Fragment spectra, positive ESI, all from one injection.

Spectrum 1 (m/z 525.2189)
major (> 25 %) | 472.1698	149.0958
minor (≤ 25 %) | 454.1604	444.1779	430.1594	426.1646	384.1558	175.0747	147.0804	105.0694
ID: Fragments with one fitting formula: 149.0958 C10H13O+, 105.0694 C8H9+. RT 12.2 min.

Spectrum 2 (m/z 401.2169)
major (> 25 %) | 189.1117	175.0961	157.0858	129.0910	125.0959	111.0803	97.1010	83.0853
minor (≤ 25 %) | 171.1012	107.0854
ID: Tentative composition C20H33O8+. (p = 0.70). RT 12.2 min.
Peak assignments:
- 189.1117 C9H17O4+
- 175.0961 C8H15O4+
- 171.1012 C9H15O3+
- 157.0858 C8H13O3+
- 129.0910 C7H13O2+
- 125.0959 C8H13O+
- 111.0803 C7H11O+
- 107.0854 C8H11+
- 97.1010 C7H13+
- 83.0853 C6H11+

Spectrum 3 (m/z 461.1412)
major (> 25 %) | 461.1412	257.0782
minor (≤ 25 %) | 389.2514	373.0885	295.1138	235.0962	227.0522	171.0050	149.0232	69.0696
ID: Likely formula C21H26O10 ([M+Na]+, ion C21H26NaO10+). (p = 0.86). RT 12.3 min.
Peak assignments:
- 461.1412 precursor
- 373.0885 C17H18NaO8+
- 295.1138 C13H20NaO6+
- 257.0782 C13H14NaO4+
- 235.0962 C13H15O4+
- 227.0522 C8H12NaO6+
- 149.0232 C8H5O3+
- 69.0696 C5H9+

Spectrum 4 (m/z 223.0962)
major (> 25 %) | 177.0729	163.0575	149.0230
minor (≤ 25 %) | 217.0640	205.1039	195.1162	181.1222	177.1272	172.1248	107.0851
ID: [M+H]+ of C12H14O4; a weak lead is Monobutyl phthalate, CCCCOC(=O)c1ccccc1C(=O)O or something close to it. RT 12.4 min.

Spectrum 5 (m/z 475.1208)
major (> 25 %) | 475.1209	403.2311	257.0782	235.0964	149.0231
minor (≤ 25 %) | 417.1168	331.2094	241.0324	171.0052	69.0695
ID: Likely formula C21H24O11 ([M+Na]+, ion C21H24NaO11+). (p = 0.80). RT 12.6 min.
Peak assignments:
- 475.1209 precursor
- 417.1168 C21H21O9+
- 257.0782 C13H14NaO4+
- 235.0964 C13H15O4+
- 149.0231 C8H5O3+
- 69.0695 C5H9+

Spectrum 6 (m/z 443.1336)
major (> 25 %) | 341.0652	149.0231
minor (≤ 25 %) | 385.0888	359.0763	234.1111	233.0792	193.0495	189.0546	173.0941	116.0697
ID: Tentative composition C23H23O9+. (p = 0.90). RT 12.6 min.
Peak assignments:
- 341.0652 C18H13O7+
- 193.0495 C10H9O4+
- 189.0546 C11H9O3+
- 149.0231 C8H5O3+

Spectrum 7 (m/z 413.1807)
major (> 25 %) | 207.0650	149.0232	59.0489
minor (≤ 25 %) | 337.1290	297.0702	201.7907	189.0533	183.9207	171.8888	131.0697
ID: Likely formula C20H28O9 ([M+H]+, ion C20H29O9+). Likely class: Benzene and substituted derivatives. (p = 0.84). RT 12.6 min.
Peak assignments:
- 207.0650 C11H11O4+
- 189.0533 C11H9O3+
- 149.0232 C8H5O3+
- 131.0697 C6H11O3+
- 59.0489 C3H7O+

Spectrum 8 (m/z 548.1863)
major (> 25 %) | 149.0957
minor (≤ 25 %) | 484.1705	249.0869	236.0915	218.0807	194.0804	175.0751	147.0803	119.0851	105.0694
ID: Fragments with one fitting formula: 149.0957 C10H13O+, 119.0851 C9H11+, 105.0694 C8H9+. RT 12.7 min.

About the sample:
Source given for the study: environmental samples
Instrument: Q Exactive
Preparation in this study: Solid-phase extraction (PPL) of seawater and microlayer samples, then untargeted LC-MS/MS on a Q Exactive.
Sample: setting: seaspray mesocosm; extract: solid-phase extraction (PPL); material: sea surface microlayer
Project: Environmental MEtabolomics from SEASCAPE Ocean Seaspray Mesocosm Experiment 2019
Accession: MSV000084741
